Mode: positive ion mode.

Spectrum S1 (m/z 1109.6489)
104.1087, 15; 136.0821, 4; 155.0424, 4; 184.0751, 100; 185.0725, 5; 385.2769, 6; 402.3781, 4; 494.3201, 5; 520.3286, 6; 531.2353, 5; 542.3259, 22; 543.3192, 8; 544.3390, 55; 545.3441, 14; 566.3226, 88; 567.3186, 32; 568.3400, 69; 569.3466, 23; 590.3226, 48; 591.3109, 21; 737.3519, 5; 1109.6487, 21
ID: Best ion formula, uncertain: C56H100N2NaO14P2+. This scan alone may not settle the call. Some main peaks are unassigned, so the spectrum may be mixed. Elutes at 380 s.

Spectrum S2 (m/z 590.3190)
86.0960, 4 (C5H12N+); 91.0604, 10; 95.0903, 5; 123.0844, 5; 131.0878, 5; 146.9844, 100 (C4H4O4P+); 149.0968, 4 (C10H13O+); 164.9905, 5; 173.1434, 4; 199.1507, 5; 385.2728, 38; 386.2700, 19; 407.2541, 49; 408.2510, 9; 531.2465, 38 (C27H41NaO7P+ (loss of C3H9N)); 532.2473, 21 (C26H40NNaO7P+ (loss of C4H10)); 590.3160, 11 (C30H50NNaO7P+ precursor)
ID: A weak lead: LPC 22:6, C30H50NO7P, [M+Na]+. Estimated probability 0.64. Elutes at 381 s.

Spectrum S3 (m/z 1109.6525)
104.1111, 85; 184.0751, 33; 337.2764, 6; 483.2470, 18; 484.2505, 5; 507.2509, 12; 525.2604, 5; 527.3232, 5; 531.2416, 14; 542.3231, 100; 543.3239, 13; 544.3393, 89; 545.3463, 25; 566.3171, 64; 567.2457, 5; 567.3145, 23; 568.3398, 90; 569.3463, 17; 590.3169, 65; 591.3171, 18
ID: Best ion formula, uncertain: C56H100N2NaO14P2+. This scan alone may not settle the call. Some main peaks are unassigned, so the spectrum may be mixed. Elutes at 384 s.

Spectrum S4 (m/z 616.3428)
80.0570, 8; 95.0889, 8; 122.0618, 10; 134.0611, 12 (C8H8NO+); 140.0687, 19; 152.0756, 28; 170.0874, 8; 184.0778, 15; 188.0920, 34 (C8H14NO4+); 206.1006, 11; 220.0332, 10; 270.9548, 6; 276.0603, 6; 294.0712, 16; 313.2729, 100 (C19H37O3+); 314.2747, 21; 337.2748, 8 (C21H37O3+); 516.3056, 7; 532.3086, 29; 533.2907, 11 (C26H46O9P+ (loss of CH9NO3)); 536.2640, 10 (C24H43NO10P+ (loss of C3H12O2)); 562.2626, 6
ID: Best ion formula, uncertain: C27H55NO12P+. Likely class: Glycerophospholipids. Estimated probability 0.54. Elutes at 382 s.
Structure candidates for C27H54NO12P [M+H]+, most likely first: CCCCCCCCCCCCCCCC(=O)OCC(O)COP(=O)(O)OCCNCC1(O)OCC(O)C(O)C1O: 16%; CCCCCCCCCCCCCCCC(=O)OC(CO)COP(=O)(O)OCCNCC1(O)OCC(O)C(O)C1O: 9%; something else: 75%

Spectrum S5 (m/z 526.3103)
88.0441, 9; 95.0898, 11; 97.1051, 4; 98.9881, 16; 104.1115, 11; 109.1046, 5; 125.0083, 6 (C2H5O6+); 135.0055, 8; 155.0132, 25; 173.0219, 21 (C3H10O6P+); 184.0438, 4; 184.0744, 85; 185.0780, 4; 267.2651, 7; 341.3035, 100 (C21H41O3+); 342.3070, 28; 343.3158, 9; 354.3011, 10 (C21H40NO3+); 355.3018, 7
ID: A weak lead: LPS 18:0, C24H48NO9P, [M+H]+. Estimated probability 0.56. Elutes at 449 s.

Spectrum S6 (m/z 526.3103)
86.1012, 5; 88.0446, 10; 98.9881, 15; 104.1116, 16; 125.0030, 7; 155.0130, 18; 173.0216, 9 (C3H10O6P+); 184.0752, 100 (C12H10NO+); 185.0785, 7; 267.2639, 5; 341.3033, 97 (C21H41O3+); 342.3038, 21; 354.3001, 5 (C21H40NO3+)
ID: A weak lead: LPS 18:0, C24H48NO9P, [M+H]+. Estimated probability 0.56. Elutes at 445 s.

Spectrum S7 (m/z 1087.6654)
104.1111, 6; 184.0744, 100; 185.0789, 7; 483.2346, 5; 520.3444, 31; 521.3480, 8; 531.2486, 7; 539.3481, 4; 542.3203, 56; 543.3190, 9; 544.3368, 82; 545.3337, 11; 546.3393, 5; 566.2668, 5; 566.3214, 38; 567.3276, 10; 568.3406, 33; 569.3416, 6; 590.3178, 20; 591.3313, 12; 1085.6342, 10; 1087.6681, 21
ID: Composition C56H101N2O14P2+; not identified further. This scan alone may not settle the call. Some main peaks are unassigned, so the spectrum may be mixed. Elutes at 380 s.

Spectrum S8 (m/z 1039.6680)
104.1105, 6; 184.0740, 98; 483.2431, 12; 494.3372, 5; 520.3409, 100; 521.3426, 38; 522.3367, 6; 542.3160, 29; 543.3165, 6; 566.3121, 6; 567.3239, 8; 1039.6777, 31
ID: Best ion formula, uncertain: C52H101N2O14P2+. Some main peaks are unassigned, so the spectrum may be mixed. Elutes at 378 s.

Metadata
Organism: Mus musculus
Acquired on: maXis 4G
Study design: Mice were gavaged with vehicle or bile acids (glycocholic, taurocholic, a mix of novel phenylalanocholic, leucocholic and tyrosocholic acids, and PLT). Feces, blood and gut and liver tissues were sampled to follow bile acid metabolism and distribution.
Extract: methanol-water (7:3)
Treatment: taurocholic acid gavage
Material: gallbladder
Data set: Bile acids gavage experiment
